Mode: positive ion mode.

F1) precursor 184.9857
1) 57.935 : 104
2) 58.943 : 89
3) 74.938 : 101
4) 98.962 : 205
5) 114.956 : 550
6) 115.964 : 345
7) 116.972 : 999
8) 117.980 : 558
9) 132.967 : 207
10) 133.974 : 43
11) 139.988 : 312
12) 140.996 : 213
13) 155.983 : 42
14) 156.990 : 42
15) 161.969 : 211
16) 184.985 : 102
Reads as inorganic or metal-containing ion. tR 518 s.

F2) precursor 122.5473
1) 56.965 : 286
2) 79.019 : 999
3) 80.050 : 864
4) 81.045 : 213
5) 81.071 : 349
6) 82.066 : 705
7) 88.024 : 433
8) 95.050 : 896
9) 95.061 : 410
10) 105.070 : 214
Unknown. tR 519 s.

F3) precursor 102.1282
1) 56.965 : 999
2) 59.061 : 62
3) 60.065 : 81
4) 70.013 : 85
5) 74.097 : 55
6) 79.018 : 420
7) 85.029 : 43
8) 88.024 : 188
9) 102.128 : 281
Ion formula C6H16N+; adduct and structure open. This scan alone may not settle the call. Some main peaks are unassigned, so the spectrum may be mixed. tR 514 s.

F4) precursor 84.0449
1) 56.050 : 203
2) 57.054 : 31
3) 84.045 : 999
Tentative composition C4H6NO+. tR 514 s.
Annotated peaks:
56.050 = C3H6N+ (CO lost)
84.045 = precursor

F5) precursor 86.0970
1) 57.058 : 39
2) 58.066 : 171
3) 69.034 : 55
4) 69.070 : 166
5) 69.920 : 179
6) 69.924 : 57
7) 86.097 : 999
C5H12N+; most likely C5H11N as [M+H]+. No structure assigned. tR 519 s.
Annotated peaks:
58.066 = C3H8N+ (C2H4 lost)
69.070 = C5H9+ (NH3 lost)
86.097 = precursor
Chance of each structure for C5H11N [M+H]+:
0.07 Piperidine, C1CCNCC1
0.06 3-methylbut-3-en-2-amine, C=C(C)C(C)N
0.04 3-methylbut-1-en-1-amine, CC(C)C=CN
0.04 3-methylbutan-1-imine, CC(C)CC=N
0.04 Cyclopentylamine, NC1CCCC1
0.75 other

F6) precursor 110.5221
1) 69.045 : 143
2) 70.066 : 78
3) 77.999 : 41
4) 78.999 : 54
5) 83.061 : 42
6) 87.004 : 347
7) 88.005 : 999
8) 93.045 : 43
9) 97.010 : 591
No annotation. tR 517 s.

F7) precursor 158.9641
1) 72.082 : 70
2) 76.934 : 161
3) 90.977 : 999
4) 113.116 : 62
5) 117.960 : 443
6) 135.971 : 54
Reads as inorganic or metal-containing ion. tR 516 s.

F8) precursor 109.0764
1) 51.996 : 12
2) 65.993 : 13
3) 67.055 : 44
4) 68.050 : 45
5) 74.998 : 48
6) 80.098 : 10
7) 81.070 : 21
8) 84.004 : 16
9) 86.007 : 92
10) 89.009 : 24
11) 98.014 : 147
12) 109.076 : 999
Ion formula C6H9N2+; adduct and structure open. tR 515 s.

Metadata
Mass spectrometer: Q Exactive Plus
Study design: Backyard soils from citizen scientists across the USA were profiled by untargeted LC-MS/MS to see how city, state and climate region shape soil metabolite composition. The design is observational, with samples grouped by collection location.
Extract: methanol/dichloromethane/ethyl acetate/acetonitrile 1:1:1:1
State: CA
Material: backyard soil
Method: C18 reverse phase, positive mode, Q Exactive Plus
Setting: city: Ladera Ranch
Study: Universtiy of Oklahoma USA soils 2019
Keywords: soil, citizen science
